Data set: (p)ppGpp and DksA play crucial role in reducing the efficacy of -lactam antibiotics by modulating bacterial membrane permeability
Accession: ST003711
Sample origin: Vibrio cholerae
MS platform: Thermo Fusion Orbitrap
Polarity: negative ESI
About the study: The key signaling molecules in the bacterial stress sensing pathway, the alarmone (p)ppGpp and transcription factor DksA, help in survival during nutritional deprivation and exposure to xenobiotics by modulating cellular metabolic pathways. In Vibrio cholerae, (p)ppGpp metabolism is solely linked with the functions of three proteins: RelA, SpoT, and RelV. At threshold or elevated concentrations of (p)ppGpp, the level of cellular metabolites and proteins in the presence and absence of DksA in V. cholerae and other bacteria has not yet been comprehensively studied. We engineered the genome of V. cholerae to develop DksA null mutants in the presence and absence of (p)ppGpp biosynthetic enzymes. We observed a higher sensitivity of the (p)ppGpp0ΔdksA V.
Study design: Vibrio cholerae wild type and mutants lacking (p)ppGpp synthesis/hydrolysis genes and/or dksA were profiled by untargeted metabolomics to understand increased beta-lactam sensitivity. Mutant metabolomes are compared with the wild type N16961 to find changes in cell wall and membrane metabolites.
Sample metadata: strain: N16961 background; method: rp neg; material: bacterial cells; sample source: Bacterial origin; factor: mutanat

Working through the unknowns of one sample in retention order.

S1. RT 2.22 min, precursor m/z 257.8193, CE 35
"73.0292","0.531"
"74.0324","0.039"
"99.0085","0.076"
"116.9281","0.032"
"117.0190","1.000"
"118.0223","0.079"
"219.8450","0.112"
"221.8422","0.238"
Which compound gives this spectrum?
Likely inorganic or metal-containing ion. This scan alone may not settle the call. Estimated probability 0.78. The spectrum may be mixed.

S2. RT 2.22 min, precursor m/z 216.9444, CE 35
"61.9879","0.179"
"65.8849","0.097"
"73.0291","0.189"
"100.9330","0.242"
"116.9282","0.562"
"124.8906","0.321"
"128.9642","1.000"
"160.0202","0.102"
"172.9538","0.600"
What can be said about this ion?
Likely inorganic or metal-containing ion. Estimated probability 0.80.

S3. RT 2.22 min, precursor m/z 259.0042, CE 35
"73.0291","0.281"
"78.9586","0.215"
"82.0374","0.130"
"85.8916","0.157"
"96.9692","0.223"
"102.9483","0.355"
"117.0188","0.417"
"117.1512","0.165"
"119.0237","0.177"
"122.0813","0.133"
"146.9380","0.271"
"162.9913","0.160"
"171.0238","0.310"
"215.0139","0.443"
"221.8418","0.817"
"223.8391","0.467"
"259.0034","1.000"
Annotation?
Neutral losses: CO2 to 215.0139.

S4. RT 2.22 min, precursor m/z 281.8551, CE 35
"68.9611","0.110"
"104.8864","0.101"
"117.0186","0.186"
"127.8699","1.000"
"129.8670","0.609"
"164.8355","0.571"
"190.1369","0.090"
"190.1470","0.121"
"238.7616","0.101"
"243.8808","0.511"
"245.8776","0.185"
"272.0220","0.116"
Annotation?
Likely inorganic or metal-containing ion. Estimated probability 0.80.

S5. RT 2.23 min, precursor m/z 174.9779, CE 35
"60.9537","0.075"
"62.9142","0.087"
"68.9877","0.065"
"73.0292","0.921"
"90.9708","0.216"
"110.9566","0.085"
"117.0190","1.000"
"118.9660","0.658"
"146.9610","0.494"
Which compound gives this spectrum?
No confident match or formula. The spectrum may be mixed.

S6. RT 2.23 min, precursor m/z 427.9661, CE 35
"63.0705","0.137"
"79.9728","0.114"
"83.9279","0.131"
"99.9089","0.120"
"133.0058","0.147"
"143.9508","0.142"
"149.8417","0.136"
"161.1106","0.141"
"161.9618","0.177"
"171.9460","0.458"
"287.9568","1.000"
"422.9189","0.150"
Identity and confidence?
Likely inorganic or metal-containing ion. Estimated probability 0.80.

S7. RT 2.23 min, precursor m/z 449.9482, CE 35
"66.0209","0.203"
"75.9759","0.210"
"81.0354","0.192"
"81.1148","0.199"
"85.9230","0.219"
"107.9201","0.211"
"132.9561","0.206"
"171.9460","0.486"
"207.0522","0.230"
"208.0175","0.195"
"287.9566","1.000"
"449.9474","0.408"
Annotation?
Likely inorganic or metal-containing ion. Estimated probability 0.65.

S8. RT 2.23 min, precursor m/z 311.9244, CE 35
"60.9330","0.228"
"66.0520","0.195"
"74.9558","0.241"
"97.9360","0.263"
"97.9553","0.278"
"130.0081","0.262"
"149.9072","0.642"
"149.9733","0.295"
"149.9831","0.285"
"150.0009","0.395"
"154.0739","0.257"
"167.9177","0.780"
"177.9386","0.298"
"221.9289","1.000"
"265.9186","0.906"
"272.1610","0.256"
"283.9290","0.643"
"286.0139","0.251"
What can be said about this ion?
Likely inorganic or metal-containing ion. Estimated probability 0.80.
